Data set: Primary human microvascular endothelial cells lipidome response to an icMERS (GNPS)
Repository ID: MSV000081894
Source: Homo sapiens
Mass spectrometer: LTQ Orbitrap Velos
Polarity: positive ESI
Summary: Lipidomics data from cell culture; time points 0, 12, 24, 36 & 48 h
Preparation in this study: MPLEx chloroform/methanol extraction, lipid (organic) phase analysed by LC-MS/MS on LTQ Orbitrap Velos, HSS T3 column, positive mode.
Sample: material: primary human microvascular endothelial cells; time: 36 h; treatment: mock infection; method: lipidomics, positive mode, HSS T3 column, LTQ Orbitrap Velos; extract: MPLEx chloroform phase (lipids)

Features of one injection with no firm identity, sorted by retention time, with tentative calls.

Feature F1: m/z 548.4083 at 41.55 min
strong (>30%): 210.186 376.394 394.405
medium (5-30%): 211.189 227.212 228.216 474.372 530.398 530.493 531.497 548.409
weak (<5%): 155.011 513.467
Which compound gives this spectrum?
Not annotated.

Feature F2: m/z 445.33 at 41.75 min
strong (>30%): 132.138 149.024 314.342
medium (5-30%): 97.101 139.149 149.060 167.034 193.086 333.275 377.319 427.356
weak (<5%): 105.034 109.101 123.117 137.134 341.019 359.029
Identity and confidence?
Low-mass fragments fit 139.149 C10H19+, 132.138 C7H18NO+, 97.101 C7H13+.

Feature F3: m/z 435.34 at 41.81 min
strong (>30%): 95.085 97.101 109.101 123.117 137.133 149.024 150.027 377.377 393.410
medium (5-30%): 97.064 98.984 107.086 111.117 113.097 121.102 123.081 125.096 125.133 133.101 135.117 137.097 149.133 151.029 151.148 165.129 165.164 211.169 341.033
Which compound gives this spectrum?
Low-mass fragments fit 165.164 C12H21+, 151.148 C11H19+, 149.133 C11H17+, 137.133 C10H17+, 137.097 C9H13O+, 135.117 C10H15+, 133.101 C10H13+, 125.133 C9H17+, 123.117 C9H15+, 123.081 C8H11O+, 121.102 C9H13+, 113.097 C7H13O+, 111.117 C8H15+, 109.101 C8H13+, 107.086 C8H11+, 97.101 C7H13+, 95.085 C7H11+.

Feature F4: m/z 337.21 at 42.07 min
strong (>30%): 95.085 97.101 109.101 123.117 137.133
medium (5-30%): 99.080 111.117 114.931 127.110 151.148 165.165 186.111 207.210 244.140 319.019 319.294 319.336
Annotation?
Low-mass fragments fit 165.165 C12H21+, 151.148 C11H19+, 137.133 C10H17+, 123.117 C9H15+, 111.117 C8H15+, 109.101 C8H13+, 97.101 C7H13+, 95.085 C7H11+.

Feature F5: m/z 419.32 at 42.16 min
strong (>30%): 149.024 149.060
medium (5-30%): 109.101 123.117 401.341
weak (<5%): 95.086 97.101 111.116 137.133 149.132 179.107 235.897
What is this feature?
Low-mass fragments fit 123.117 C9H15+, 109.101 C8H13+.

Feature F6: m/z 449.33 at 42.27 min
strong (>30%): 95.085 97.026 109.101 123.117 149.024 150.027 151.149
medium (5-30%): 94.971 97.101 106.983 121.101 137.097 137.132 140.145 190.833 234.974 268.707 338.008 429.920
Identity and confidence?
Low-mass fragments fit 151.149 C11H19+, 137.132 C10H17+, 137.097 C9H13O+, 123.117 C9H15+, 121.101 C9H13+, 109.101 C8H13+, 97.101 C7H13+, 95.085 C7H11+.

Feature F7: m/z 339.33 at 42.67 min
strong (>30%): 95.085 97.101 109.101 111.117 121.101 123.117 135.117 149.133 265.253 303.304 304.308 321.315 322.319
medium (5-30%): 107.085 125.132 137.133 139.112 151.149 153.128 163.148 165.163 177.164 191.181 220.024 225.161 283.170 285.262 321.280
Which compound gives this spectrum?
Low-mass fragments fit 139.112 C9H15O+, 137.133 C10H17+, 135.117 C10H15+, 125.132 C9H17+, 123.117 C9H15+, 121.101 C9H13+, 111.117 C8H15+, 109.101 C8H13+, 107.085 C8H11+, 97.101 C7H13+, 95.085 C7H11+.

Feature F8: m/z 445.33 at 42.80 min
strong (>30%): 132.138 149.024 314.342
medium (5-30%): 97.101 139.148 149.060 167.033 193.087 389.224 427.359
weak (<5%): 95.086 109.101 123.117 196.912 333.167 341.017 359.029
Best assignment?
Low-mass fragments fit 139.148 C10H19+, 132.138 C7H18NO+, 97.101 C7H13+.

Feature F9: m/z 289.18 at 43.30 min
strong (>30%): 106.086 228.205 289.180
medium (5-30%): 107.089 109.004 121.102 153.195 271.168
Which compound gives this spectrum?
Low-mass fragments fit 121.102 C9H13+.

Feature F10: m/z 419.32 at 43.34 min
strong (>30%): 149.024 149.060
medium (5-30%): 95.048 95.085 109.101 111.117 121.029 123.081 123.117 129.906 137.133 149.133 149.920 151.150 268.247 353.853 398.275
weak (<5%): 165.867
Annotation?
Low-mass fragments fit 149.133 C11H17+, 137.133 C10H17+, 123.117 C9H15+, 123.081 C8H11O+, 111.117 C8H15+, 109.101 C8H13+, 95.085 C7H11+.

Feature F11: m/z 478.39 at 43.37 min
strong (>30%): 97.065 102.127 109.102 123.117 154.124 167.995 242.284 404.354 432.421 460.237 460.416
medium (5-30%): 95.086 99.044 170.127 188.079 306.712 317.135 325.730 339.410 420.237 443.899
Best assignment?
Low-mass fragments fit 123.117 C9H15+, 109.102 C8H13+, 102.127 C6H16N+, 97.065 C6H9O+, 95.086 C7H11+.

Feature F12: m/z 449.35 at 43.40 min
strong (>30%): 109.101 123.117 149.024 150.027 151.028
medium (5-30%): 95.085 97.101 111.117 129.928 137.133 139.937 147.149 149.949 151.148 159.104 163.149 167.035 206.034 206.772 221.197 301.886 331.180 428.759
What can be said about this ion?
Low-mass fragments fit 163.149 C12H19+, 151.148 C11H19+, 147.149 C7H19N2O+, 137.133 C10H17+, 123.117 C9H15+, 111.117 C8H15+, 109.101 C8H13+, 97.101 C7H13+, 95.085 C7H11+.

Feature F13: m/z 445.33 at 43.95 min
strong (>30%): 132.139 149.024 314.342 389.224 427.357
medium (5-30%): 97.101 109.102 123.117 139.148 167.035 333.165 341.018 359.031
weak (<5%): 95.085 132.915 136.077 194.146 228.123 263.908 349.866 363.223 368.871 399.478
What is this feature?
Low-mass fragments fit 139.148 C10H19+, 132.139 C7H18NO+, 123.117 C9H15+, 109.102 C8H13+, 97.101 C7H13+.

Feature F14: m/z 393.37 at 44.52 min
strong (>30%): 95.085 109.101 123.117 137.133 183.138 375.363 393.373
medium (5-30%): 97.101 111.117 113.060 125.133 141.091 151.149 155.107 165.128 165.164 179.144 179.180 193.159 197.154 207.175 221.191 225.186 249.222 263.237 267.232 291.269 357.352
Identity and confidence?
Low-mass fragments fit 165.164 C12H21+, 165.128 C11H17O+, 155.107 C9H15O2+, 151.149 C11H19+, 141.091 C8H13O2+, 137.133 C10H17+, 125.133 C9H17+, 123.117 C9H15+, 113.060 C6H9O2+, 111.117 C8H15+, 109.101 C8H13+, 97.101 C7H13+, 95.085 C7H11+.

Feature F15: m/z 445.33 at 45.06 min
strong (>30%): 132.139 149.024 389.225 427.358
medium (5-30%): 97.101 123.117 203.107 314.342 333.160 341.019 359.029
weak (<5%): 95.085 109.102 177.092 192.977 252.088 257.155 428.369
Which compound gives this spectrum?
Low-mass fragments fit 132.139 C7H18NO+, 123.117 C9H15+, 97.101 C7H13+.
